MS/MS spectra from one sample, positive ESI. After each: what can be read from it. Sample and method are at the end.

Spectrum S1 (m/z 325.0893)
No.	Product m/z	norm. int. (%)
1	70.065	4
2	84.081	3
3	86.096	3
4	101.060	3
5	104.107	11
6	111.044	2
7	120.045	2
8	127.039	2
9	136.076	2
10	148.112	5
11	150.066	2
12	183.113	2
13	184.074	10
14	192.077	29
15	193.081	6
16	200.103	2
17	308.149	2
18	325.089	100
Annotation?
Fragments with one fitting formula: 136.076 C8H10NO+, 127.039 C6H7O3+, 111.044 C6H7O2+, 104.107 C5H14NO+, 101.060 C5H9O2+, 86.096 C5H12N+, 84.081 C5H10N+, 70.065 C4H8N+. Possible markers: 104.107 (choline). RT = 0.5 min

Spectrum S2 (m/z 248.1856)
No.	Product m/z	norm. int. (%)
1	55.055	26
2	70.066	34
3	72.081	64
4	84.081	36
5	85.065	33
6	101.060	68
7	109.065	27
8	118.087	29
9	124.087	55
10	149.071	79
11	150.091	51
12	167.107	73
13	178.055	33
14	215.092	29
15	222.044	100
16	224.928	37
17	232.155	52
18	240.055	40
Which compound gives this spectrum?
Ion C12H26NO4+, likely [M+H]+ of C12H25NO4; structure open. This scan alone may not settle the call. Estimated probability 0.77. RT = 0.5 min.
Peak assignments: 55.055: C4H7+ | 70.066: C4H8N+ | 72.081: C4H10N+ | 84.081: C5H10N+ | 85.065: C5H9O+ | 101.060: C5H9O2+ | 109.065: C7H9O+ | 118.087: C5H12NO2+ | 150.091: C9H12NO+ (C3H14O3 lost) | 167.107: C10H15O2+ (C2H11NO2 lost) | 232.155: C11H22NO4+ (CH4 lost)

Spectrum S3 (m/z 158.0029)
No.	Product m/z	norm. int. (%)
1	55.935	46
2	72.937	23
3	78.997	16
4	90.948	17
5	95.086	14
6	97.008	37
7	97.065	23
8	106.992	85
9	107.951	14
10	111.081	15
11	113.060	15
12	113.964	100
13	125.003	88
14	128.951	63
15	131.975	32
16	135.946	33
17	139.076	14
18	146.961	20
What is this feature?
Reads as iron adduct ion (FeC5H10O2+). Estimated probability 0.97. RT = 0.5 min

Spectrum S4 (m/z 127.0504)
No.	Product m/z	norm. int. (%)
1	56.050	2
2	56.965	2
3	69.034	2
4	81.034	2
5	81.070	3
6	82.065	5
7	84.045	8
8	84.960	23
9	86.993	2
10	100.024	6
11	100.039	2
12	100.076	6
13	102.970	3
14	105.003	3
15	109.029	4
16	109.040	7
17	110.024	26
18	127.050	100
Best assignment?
Likely Thymine, Cc1cnc(O)nc1O (C5H6N2O2, [M+H]+). RT = 0.5 min

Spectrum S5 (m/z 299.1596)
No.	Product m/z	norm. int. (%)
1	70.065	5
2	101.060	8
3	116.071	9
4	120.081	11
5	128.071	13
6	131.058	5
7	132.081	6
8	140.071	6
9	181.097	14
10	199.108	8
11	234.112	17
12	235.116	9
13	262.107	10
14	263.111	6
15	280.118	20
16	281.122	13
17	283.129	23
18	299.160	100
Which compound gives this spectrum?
Tentative composition C14H23N2O5+. This ion alone may not settle the call. Estimated probability 0.64. RT = 0.5 min.
Peak assignments: 70.065: C4H8N+ | 101.060: C5H9O2+ | 116.071: C5H10NO2+ | 120.081: C8H10N+ | 128.071: C6H10NO2+ | 132.081: C9H10N+ | 140.071: C7H10NO2+ | 181.097: C9H13N2O2+ | 199.108: C9H15N2O3+ | 234.112: C13H16NO3+ (CH7NO2 lost) | 283.129: C13H19N2O5+ (CH4 lost) | 299.160: C14H23N2O5+ precursor

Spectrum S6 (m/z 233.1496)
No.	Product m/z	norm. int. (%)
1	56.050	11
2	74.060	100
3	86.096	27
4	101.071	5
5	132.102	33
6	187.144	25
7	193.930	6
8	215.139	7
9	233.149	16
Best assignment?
Ion C10H21N2O4+, likely [M+H]+ of C10H20N2O4; structure open. Class: Carboxylic acids and derivatives. Estimated probability 0.97. RT = 0.5 min.
Peak assignments: 56.050: C3H6N+ | 74.060: C3H8NO+ | 86.096: C5H12N+ | 101.071: C4H9N2O+ | 132.102: C6H14NO2+ | 187.144: C9H19N2O2+ (CH2O2 lost) | 215.139: C10H19N2O3+ (H2O lost) | 233.149: C10H21N2O4+ precursor
Chance of each structure for C10H20N2O4 [M+H]+: Threonylleucine, CC(C)CC(NC(=O)C(N)C(C)O)C(=O)O 0.30 | Thr-Ile, CCC(C)C(NC(=O)C(N)C(C)O)C(=O)O 0.10 | none of these 0.60

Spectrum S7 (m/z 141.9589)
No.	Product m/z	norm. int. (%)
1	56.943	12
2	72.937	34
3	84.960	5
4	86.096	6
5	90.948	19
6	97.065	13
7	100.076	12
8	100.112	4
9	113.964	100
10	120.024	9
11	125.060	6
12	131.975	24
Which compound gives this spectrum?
Likely inorganic or metal-containing ion. Estimated probability 0.80. RT = 0.5 min

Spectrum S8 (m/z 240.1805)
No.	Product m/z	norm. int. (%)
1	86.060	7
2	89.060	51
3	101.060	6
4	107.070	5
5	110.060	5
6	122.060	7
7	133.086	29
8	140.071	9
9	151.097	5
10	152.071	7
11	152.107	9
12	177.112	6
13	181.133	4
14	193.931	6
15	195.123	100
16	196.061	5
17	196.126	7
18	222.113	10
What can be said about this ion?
Ion C10H26NO5+, likely [M+NH4]+ of C10H22O5; structure open. Class: Organooxygen compounds. Estimated probability 0.89. RT = 0.6 min.
Peak assignments: 89.060: C4H9O2+ | 101.060: C5H9O2+ | 107.070: C4H11O3+ | 151.097: C6H15O4+ (C4H11NO lost) | 152.107: C9H14NO+ (CH12O4 lost) | 177.112: C8H17O4+ (C2H9NO lost) | 195.123: C8H19O5+ (C2H7N lost)
Chance of each structure for C10H22O5 [M+NH4]+: 3,6,9,12-Tetraoxatetradecan-1-ol, CCOCCOCCOCCOCCO 0.43 | none of these 0.57

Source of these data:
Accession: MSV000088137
